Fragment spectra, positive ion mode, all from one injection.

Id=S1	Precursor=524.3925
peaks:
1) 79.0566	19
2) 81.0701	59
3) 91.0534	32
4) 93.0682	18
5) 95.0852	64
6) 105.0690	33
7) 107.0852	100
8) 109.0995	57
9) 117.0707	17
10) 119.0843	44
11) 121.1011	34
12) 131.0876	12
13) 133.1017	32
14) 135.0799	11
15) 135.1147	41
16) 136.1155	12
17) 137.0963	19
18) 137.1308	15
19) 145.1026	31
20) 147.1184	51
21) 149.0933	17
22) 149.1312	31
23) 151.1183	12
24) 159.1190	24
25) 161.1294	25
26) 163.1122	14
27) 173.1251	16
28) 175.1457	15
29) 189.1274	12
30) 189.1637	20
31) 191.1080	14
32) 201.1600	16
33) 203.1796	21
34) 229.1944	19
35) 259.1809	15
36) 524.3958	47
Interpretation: Tentative composition C30H54NO6+. Retention 635 s.
Peak formulas, by exact mass: 81.0701 = C6H9+; 91.0534 = C7H7+; 93.0682 = C7H9+; 95.0852 = C7H11+; 105.0690 = C8H9+; 107.0852 = C8H11+; 109.0995 = C8H13+; 119.0843 = C9H11+; 135.0799 = C9H11O+; 137.1308 = C10H17+; 229.1944 = C17H25+; 524.3958 = C30H54NO6+ precursor

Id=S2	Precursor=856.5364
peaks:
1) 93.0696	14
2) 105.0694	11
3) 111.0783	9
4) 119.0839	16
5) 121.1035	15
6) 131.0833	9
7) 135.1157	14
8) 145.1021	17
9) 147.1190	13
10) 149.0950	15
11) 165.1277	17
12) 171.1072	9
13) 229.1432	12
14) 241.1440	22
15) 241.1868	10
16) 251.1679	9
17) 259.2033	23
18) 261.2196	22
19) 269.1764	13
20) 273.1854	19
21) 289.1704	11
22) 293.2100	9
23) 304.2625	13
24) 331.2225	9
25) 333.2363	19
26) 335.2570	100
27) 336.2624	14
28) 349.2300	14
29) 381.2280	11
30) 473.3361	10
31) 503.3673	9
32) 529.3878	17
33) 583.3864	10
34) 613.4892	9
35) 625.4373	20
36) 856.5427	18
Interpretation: Small ions: 149.0950 C10H13O+, 119.0839 C9H11+, 105.0694 C8H9+, 93.0696 C7H9+. Retention 636 s.

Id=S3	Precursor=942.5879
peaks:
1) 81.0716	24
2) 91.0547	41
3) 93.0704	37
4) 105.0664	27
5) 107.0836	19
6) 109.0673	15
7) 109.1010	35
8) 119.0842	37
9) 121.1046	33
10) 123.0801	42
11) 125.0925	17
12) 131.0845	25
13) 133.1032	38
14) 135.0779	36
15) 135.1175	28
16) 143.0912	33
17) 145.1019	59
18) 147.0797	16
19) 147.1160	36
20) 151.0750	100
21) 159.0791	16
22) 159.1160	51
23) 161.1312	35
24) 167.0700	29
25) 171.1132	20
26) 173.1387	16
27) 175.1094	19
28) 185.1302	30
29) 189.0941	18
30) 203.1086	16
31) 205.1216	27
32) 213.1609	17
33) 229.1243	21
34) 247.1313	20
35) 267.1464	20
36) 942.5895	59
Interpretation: Small ions: 159.1160 C12H15+, 151.0750 C9H11O2+, 143.0912 C5H11N4O+, 131.0845 C10H11+, 123.0801 C8H11O+, 119.0842 C9H11+, 109.1010 C8H13+. Retention 636 s.

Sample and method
Sample origin: Euphorbia lagascae
Instrument: maXis
This injection: extract: ethyl acetate then acetonitrile; method: LC-MS/MS reverse phase C18, ESI positive, qTOF maXis II; setting: botanical garden greenhouse; material: whole plant, pooled specimens
Study: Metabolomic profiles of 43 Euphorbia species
